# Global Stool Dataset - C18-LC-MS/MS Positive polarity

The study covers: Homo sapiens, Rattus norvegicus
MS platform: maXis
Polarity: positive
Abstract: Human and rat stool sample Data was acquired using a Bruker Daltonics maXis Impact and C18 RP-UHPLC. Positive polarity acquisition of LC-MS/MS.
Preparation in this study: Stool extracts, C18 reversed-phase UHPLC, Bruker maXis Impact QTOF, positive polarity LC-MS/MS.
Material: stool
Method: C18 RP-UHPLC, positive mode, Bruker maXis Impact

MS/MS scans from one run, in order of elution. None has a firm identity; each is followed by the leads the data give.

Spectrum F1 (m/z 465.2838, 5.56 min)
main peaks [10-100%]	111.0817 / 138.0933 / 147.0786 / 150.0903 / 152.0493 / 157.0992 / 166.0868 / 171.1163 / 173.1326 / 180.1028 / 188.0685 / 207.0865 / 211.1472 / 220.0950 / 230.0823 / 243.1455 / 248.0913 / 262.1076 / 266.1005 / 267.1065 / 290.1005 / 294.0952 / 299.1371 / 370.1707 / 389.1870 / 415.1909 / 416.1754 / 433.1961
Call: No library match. No formula scored well. By mass alone: 171.1163 C13H15+, 152.0493 C11H6N+.

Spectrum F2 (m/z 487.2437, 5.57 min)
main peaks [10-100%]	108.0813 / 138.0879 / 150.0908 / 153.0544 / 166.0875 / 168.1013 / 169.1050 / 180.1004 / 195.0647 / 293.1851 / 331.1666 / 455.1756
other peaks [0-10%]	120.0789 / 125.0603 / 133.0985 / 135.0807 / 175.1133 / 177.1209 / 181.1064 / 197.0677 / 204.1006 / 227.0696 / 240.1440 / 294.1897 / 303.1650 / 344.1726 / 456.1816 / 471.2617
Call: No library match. No formula scored well. By mass alone: 153.0544 C8H9O3+, 150.0908 C9H12NO+.

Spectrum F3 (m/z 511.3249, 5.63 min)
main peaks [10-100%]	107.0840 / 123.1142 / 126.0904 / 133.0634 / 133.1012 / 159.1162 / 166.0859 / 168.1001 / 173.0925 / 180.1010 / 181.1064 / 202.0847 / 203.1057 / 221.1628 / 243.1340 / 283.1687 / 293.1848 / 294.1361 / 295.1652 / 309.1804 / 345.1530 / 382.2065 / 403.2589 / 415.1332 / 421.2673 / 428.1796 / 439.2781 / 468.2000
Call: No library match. No formula scored well. By mass alone: 166.0859 C9H12NO2+, 159.1162 C12H15+, 133.1012 C10H13+, 126.0904 C7H12NO+.
